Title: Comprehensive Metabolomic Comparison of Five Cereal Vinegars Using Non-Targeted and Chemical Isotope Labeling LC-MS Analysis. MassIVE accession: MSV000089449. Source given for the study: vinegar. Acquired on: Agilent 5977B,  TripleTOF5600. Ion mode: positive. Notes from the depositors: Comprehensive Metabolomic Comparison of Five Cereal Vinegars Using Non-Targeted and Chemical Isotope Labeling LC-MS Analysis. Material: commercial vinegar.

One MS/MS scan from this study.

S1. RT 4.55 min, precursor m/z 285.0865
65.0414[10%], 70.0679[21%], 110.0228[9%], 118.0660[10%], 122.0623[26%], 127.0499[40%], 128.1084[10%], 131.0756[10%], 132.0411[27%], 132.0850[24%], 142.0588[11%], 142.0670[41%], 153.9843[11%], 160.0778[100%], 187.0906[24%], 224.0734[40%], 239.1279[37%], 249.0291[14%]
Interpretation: Tentative composition C13H14N2NaO4+. Another ion of the same compound would help confirm this. Some main peaks are unassigned, so the spectrum may be mixed.
